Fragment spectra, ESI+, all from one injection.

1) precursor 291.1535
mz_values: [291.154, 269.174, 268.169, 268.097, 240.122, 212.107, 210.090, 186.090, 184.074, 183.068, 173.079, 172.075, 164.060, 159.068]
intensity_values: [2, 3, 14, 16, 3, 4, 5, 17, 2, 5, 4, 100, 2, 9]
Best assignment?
Probably not a sample metabolite as such: calcium adduct ion, CaC12H29NO2S+. It comes off at 7.5 min.

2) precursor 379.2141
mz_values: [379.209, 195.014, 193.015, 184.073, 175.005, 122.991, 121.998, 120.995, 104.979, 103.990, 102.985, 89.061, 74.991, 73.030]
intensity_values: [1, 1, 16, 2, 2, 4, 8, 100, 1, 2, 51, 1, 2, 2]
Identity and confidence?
Ion C18H35O6S+, likely [M+H]+ of C18H34O6S; structure open. Class: Carboxylic acids and derivatives. It comes off at 7.5 min.
Possible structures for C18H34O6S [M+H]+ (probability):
- CCCCCCCCCCCCOC(=O)CCS(=O)(=O)CCC(=O)O (in silico) (0.22)
- something else (0.78)

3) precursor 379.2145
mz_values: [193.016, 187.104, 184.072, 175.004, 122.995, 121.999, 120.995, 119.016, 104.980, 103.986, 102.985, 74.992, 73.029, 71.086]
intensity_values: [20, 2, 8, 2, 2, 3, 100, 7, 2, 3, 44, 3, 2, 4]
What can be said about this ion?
Ion C18H35O6S+, likely [M+H]+ of C18H34O6S; structure open. Class: Carboxylic acids and derivatives. It comes off at 7.5 min.
Possible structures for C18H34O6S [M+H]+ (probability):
- CCCCCCCCCCCCOC(=O)CCS(=O)(=O)CCC(=O)O (in silico) (0.22)
- something else (0.78)

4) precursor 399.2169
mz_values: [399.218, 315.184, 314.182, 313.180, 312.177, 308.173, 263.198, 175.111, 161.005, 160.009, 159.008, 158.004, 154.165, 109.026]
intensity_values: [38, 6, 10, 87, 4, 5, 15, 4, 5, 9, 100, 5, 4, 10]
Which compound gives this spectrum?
Tentative composition C19H36NaO5S+. It comes off at 7.6 min.

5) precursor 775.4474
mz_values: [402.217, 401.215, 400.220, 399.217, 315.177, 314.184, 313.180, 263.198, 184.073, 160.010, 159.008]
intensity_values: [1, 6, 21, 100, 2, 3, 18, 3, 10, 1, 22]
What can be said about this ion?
Tentative composition C38H72NaO10S2+. This ion alone may not settle the call. It comes off at 7.6 min.

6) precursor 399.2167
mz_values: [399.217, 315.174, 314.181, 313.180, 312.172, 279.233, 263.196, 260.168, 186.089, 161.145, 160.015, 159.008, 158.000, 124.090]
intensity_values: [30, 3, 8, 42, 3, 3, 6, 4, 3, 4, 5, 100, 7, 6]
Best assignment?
Tentative composition C19H36NaO5S+. It comes off at 7.6 min.

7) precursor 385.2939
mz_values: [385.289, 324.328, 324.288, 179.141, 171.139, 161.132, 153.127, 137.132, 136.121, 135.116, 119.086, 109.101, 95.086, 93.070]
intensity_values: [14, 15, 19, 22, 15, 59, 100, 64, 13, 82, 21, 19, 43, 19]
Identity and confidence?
Tentative composition C22H41O5+. It comes off at 7.6 min.

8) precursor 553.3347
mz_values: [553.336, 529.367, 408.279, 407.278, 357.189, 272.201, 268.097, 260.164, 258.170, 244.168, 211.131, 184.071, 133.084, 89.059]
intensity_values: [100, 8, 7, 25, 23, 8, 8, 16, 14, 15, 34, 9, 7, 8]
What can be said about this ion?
Precursor loses C6H10O4 to 407.278. Ion C28H50NaO9+, likely [M+Na]+ of C28H50O9; structure open. Class: Fatty Acyls. A better scan would help confirm this. It comes off at 7.7 min.
Possible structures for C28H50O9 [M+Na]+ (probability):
- CCCCCCC=CCC(CC(=O)OC(CCCCCCC)CC(=O)O)OC1OC(C)C(O)C(O)C1O (0.09)
- CCCCCCCC=CC(CC(=O)O)OC(=O)CC(CCCCCCC)OC1OC(C)C(O)C(O)C1O (in silico) (0.09)
- something else (0.82)

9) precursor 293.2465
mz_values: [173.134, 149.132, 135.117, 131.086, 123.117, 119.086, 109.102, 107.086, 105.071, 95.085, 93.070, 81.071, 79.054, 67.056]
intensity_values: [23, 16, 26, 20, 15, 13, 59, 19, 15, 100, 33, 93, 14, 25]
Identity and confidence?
A weak lead: FA 18:3 methyl ester, C19H32O2, [M+H]+. It comes off at 7.7 min.

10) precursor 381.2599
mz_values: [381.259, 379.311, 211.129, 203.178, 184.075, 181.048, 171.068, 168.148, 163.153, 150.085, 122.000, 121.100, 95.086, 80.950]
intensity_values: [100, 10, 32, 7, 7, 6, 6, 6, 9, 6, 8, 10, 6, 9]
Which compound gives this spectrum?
Tentative composition C20H38NaO5+. A better scan would help confirm this. It comes off at 7.8 min.

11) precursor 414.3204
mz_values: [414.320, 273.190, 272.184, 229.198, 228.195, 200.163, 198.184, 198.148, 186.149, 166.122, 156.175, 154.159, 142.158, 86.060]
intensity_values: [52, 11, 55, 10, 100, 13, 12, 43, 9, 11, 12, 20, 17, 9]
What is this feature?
By mass alone: 156.175 C10H22N+, 154.159 C10H20N+, 142.158 C9H20N+. Tentative formulas, best first: C23H44NO5+, score 0.79. Top candidate: [M+H]+ of C23H43NO5. It comes off at 7.9 min.

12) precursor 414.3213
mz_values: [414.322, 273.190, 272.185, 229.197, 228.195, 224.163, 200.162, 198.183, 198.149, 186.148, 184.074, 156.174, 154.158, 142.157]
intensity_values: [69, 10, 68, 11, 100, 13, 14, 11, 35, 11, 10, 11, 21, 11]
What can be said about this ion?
By mass alone: 156.174 C10H22N+, 154.158 C10H20N+, 142.157 C9H20N+. Tentative formulas, best first: C23H44NO5+, score 0.63. Top candidate: [M+H]+ of C23H43NO5. It comes off at 7.9 min.

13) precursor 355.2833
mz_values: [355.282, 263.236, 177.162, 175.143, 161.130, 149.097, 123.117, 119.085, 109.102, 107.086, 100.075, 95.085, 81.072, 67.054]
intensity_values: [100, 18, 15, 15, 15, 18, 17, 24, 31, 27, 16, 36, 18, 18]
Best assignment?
The ion is C21H39O4+. It comes off at 8.0 min.

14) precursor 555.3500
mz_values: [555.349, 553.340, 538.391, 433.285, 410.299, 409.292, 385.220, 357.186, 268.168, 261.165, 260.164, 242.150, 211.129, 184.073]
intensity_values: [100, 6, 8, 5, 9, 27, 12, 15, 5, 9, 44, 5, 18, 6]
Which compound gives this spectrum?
Precursor loses C6H10O4 to 409.292. The ion is C28H52NaO9+. It comes off at 8.0 min.

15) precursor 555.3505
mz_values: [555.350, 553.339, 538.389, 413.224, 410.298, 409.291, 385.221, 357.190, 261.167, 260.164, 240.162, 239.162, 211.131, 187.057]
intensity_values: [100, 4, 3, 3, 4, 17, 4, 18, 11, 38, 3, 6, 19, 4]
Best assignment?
Precursor loses C6H10O4 to 409.291. The ion is C28H52NaO9+. It comes off at 8.1 min.

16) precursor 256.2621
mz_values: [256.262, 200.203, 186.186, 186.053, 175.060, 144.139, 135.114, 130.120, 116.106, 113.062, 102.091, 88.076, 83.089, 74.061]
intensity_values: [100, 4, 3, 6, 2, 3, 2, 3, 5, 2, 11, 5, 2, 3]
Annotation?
The ion is C16H34NO+. A better scan would help confirm this. It comes off at 8.2 min.

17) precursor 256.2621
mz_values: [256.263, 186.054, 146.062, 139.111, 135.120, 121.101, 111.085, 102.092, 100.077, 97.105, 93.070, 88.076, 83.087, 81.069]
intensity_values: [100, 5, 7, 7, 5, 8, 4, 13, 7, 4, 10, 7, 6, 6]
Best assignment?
Ion C16H34NO+, likely [M+H]+ of C16H33NO; structure open. Class: Fatty Acyls. It comes off at 8.2 min.

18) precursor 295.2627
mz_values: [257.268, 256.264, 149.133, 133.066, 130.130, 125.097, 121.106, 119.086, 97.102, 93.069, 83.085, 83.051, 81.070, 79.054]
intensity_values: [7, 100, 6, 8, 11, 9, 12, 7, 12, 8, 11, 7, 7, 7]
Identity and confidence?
The ion is C19H35O2+. A better scan would help confirm this. Much of the strong signal is not assigned to this ion. It comes off at 8.3 min.

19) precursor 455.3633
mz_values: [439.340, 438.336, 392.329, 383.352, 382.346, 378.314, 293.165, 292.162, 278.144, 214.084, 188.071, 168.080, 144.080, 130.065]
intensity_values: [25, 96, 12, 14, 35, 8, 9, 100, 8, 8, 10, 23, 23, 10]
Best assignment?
Precursor loses NH3 to 438.336. Ion C29H47N2O2+, likely [M+H]+ of C29H46N2O2; structure open. It comes off at 8.3 min.
Possible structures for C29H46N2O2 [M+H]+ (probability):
- CCCCCCCCCCCCCCCCCC1NC(C(=O)O)Cc2c1[nH]c1ccccc21 (in silico) (0.20)
- something else (0.80)

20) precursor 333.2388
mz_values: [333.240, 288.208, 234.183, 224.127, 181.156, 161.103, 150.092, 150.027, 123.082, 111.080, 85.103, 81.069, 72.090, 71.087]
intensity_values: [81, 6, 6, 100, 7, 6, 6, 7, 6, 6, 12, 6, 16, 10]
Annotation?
The ion is C19H34NaO3+. This ion alone may not settle the call. Much of the strong signal is not assigned to this ion. It comes off at 8.4 min.

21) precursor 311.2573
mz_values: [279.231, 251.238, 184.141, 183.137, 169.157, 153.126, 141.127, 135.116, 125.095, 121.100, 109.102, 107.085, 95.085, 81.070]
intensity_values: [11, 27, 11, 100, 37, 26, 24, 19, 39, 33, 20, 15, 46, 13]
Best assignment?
Precursor loses CH4O to 279.231, C2H4O2 to 251.238. Ion C19H35O3+, likely [M+H]+ of C19H34O3; structure open. It comes off at 8.4 min.

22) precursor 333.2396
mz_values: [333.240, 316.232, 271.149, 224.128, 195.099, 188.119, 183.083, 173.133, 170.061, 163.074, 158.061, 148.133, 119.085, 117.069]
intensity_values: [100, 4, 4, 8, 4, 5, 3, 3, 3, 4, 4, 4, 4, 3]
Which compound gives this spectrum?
The ion is C19H34NaO3+. This ion alone may not settle the call. It comes off at 8.4 min.

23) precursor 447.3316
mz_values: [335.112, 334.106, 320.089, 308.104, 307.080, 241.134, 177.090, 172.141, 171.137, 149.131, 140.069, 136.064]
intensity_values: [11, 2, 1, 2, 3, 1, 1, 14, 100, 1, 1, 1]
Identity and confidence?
Tentatively Tetraethylene glycol di(2-ethylhexanoate), CCCCC(CC)C(=O)OCCOCCOCCOCCOC(=O)C(CC)CCCC (C24H46O7, [M+H]+). It comes off at 8.4 min.
Possible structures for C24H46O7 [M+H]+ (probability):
- Tetraethylene glycol di(2-ethylhexanoate), CCCCC(CC)C(=O)OCCOCCOCCOCCOC(=O)C(CC)CCCC (0.52)
- 2-[2-[2-(2-octanoyloxyethoxy)ethoxy]ethoxy]ethyl octanoate, CCCCCCCC(=O)OCCOCCOCCOCCOC(=O)CCCCCCC (0.15)
- CCCCCCCCCCCCCCCCCC(=O)OC1OC(CO)C(O)C(O)C1O (0.05)
- something else (0.28)

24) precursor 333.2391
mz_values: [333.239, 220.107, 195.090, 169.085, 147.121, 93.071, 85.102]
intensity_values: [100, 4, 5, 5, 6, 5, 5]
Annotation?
The ion is C19H34NaO3+. This ion alone may not settle the call. It comes off at 8.5 min.

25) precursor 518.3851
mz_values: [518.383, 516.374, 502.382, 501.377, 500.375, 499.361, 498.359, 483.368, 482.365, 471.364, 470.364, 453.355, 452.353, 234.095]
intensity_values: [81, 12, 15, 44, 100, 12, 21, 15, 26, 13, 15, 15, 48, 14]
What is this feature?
Precursor loses H2O to 500.375, 2 H2O to 482.365. Tentative composition C31H52NO5+. A better scan would help confirm this. It comes off at 8.5 min.

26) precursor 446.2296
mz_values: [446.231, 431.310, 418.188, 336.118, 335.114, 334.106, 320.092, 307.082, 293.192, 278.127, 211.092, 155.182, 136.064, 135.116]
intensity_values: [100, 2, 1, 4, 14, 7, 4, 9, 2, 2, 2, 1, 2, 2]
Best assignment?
Unassigned. It comes off at 8.7 min.

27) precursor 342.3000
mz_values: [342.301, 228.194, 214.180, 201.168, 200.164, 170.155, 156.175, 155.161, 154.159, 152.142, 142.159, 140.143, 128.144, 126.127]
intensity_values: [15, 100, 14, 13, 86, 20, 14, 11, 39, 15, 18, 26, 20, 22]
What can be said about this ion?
By mass alone: 154.159 C10H20N+, 140.143 C9H18N+, 126.127 C8H16N+. Tentative formulas, best first: C20H40NO3+, score 0.82. Top candidate: [M+H]+ of C20H39NO3. It comes off at 8.7 min.

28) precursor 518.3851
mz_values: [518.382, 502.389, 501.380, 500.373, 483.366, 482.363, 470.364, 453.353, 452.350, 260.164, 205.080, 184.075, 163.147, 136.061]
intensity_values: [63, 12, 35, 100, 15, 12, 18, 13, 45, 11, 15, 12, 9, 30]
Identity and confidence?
Precursor loses H2O to 500.373, 2 H2O to 482.363. The ion is C31H52NO5+. A better scan would help confirm this. It comes off at 8.7 min.

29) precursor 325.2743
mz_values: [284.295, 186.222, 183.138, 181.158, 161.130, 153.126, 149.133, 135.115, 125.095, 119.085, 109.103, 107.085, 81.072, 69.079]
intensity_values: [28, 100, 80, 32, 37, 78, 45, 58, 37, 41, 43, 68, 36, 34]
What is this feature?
Tentative composition C20H37O3+. A better scan would help confirm this. Much of the strong signal is not assigned to this ion. It comes off at 8.8 min.

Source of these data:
Sample origin: Pseudomonas aeruginosa
Acquired on: impact
Study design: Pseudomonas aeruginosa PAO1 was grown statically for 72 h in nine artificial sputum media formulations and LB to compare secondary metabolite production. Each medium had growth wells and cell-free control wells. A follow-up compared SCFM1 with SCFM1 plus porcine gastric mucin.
Setting: static 24-well plate, 37 C
Medium: Soothill artificial sputum medium
Strain: PAO1
Porcine gastric mucin % w/v: 0.5
Time: 72 h
Title: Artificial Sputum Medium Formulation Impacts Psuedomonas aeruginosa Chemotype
Keywords: artificial sputum medium, ASM, Biofilm
MassIVE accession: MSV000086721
